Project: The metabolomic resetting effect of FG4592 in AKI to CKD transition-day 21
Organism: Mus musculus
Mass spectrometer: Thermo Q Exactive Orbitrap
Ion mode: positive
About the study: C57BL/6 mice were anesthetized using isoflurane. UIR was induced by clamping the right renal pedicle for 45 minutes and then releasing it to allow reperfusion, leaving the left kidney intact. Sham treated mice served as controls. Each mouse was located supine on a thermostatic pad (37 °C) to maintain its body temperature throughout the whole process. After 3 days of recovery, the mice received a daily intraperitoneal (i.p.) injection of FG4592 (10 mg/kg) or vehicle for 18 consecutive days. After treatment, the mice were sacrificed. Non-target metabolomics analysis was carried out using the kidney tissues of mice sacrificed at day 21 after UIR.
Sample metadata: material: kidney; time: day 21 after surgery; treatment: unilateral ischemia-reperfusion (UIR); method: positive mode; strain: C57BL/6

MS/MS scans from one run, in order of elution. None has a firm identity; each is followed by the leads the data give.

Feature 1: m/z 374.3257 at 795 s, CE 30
270.2789 100 C17H36NO+
374.3232 22 C21H44NO4+ precursor
88.0759 13 C4H10NO+
89.0235 12 C3H5O3+
123.1171 11 C9H15+
271.2829 10
329.2231 10
81.0703 8 C6H9+
143.0940 7
340.3207 6
57.0707 6 C4H9+
202.1073 6
102.0917 4
95.0857 3
254.2843 3
283.2627 3
312.3258 3
216.1226 2
Result: Tentative composition C21H44NO4+. Estimated probability 0.89.

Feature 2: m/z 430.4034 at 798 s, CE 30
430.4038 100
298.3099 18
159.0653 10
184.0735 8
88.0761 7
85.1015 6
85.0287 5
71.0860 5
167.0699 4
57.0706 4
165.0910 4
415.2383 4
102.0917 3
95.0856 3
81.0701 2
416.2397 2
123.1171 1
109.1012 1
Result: Fragments with one fitting formula: 159.0653 C7H11O4+, 123.1171 C9H15+, 109.1012 C8H13+, 102.0917 C5H12NO+, 95.0856 C7H11+, 88.0761 C4H10NO+, 85.1015 C6H13+, 85.0287 C4H5O2+, 81.0701 C6H9+, 71.0860 C5H11+.

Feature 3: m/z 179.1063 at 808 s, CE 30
179.1063 100 C11H15O2+ precursor
57.0342 64 C3H5O+
151.0751 21 C9H11O2+ loss of C2H4
155.9744 16
137.0457 5
105.0334 4 C7H5O+ loss of C4H10O
138.0553 3
102.9482 3
140.9512 3
126.9719 2
133.0648 2
113.9637 2
156.9749 2
141.9588 2
88.0218 1
146.9743 1
132.9586 1
142.9666 1
Result: Tentative composition C11H15O2+. The call may need more than this one scan. Estimated probability 0.84.
Candidates for C11H14O2 [M+H]+, with the chance of each: 1-(4-ethoxyphenyl)propan-1-one, CCOc1ccc(C(=O)CC)cc1 (14%) | 5-phenylvaleric acid, O=C(O)CCCCc1ccccc1 (3%) | something else (83%)

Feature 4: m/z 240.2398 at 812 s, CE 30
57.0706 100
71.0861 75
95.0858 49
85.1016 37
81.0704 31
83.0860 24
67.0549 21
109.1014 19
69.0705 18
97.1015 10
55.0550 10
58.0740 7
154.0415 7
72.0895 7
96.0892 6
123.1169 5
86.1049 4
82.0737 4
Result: Likely formula C16H32O2 ([M+H-H2O]+, ion C16H31O+). What was isolated is the M+1 isotope of that ion. Estimated probability 0.92.

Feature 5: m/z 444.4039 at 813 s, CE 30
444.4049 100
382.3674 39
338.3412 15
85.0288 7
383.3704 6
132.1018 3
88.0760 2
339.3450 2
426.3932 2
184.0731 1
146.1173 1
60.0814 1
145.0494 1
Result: The ion is C26H54NO4+.

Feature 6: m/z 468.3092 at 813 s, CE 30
184.0732 100 C5H15NO4P+
205.9875 33
206.9890 9
104.1073 6 C5H14NO+
86.0969 5 C5H12N+
51.9408 4
398.2118 4
399.2150 4
69.0705 3
51.9329 3
434.2314 3
95.0859 3
187.9768 3
435.2329 3
83.0859 3
229.0033 3
81.0703 3
109.1013 3
Result: Tentative composition C22H47NO7P+. A better scan would help confirm this. Estimated probability 0.88. The spectrum may be mixed.

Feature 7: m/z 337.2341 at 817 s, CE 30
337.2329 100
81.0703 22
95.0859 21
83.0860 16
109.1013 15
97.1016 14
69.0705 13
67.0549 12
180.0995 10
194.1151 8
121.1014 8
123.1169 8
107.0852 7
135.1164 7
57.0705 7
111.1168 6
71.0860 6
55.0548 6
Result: Ranked ion formulas (unconfirmed): C18H34NaO4+ 0.23. Fragments with one fitting formula: 123.1169 C9H15+, 121.1014 C9H13+, 111.1168 C8H15+, 109.1013 C8H13+, 107.0852 C8H11+, 97.1016 C7H13+, 95.0859 C7H11+, 83.0860 C6H11+, 81.0703 C6H9+, 71.0860 C5H11+, 57.0705 C4H9+, 55.0548 C4H7+.

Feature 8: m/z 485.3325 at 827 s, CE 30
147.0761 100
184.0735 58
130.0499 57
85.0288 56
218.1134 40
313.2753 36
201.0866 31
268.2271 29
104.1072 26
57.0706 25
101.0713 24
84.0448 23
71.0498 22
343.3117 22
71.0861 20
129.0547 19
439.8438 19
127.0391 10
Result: Fragments with one fitting formula: 130.0499 C5H8NO3+, 129.0547 C6H9O3+, 127.0391 C6H7O3+, 104.1072 C5H14NO+, 101.0713 C4H9N2O+, 85.0288 C4H5O2+, 84.0448 C4H6NO+, 71.0861 C5H11+, 71.0498 C4H7O+. Possible markers: 104.1072 (choline), 84.0448 (glutamate or glutamine fragment).

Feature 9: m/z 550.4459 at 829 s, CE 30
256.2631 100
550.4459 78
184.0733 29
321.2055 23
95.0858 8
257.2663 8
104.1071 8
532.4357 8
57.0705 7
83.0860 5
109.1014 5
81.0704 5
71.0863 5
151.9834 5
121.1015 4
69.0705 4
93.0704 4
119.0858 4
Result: Fragments with one fitting formula: 109.1014 C8H13+, 104.1071 C5H14NO+, 95.0858 C7H11+, 83.0860 C6H11+, 81.0704 C6H9+.

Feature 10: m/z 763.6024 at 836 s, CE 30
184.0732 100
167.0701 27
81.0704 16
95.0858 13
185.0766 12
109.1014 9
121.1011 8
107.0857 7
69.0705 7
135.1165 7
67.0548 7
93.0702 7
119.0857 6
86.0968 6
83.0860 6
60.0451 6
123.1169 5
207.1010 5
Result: Fragments with one fitting formula: 123.1169 C9H15+, 121.1011 C9H13+, 119.0857 C9H11+, 109.1014 C8H13+, 107.0857 C8H11+, 95.0858 C7H11+, 93.0702 C7H9+, 86.0968 C5H12N+, 83.0860 C6H11+, 81.0704 C6H9+, 69.0705 C5H9+, 67.0548 C5H7+.

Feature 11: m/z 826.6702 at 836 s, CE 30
184.0732 100 C5H15NO4P+
167.0701 6 C9H11O3+
86.0968 6 C5H12N+
81.0703 5 C6H9+
185.0766 4
109.1014 4
95.0858 4
159.1165 2
121.1012 2
69.0704 2
Result: Tentative composition C48H93NO7P+. A better scan would help confirm this. Estimated probability 0.69. The spectrum may be mixed.

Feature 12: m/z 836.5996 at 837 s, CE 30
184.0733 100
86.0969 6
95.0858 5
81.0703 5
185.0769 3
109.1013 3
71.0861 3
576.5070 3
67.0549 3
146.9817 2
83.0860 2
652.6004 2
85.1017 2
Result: Fragments with one fitting formula: 95.0858 C7H11+, 86.0969 C5H12N+.

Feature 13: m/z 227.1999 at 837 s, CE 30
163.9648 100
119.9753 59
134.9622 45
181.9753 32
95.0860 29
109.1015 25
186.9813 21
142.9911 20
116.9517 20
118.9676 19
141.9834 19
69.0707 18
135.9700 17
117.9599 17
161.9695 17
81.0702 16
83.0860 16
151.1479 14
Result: Tentative composition C14H27O2+. Another ion of the same compound would help confirm this. Some main peaks are unassigned, so the spectrum may be mixed.

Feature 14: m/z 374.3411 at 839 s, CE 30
91.0546 100 C7H7+
374.3436 45 C25H44NO+ precursor
88.0761 10 C4H10NO+
312.3265 6
71.0861 4 C5H11+
92.0579 4
57.0706 4
326.3411 4
95.0860 3
312.2960 3
109.1016 3
83.0860 2
85.1016 2
89.0794 2
81.0704 2
Result: Tentatively n-benzyloctadecanamide, CCCCCCCCCCCCCCCCCC(=O)NCc1ccccc1 or a related isomer (C25H43NO, [M+H]+). Estimated probability 0.67.
Candidates for C25H43NO [M+H]+, with the chance of each: n-benzyloctadecanamide, CCCCCCCCCCCCCCCCCC(=O)NCc1ccccc1 (67%) | something else (33%)
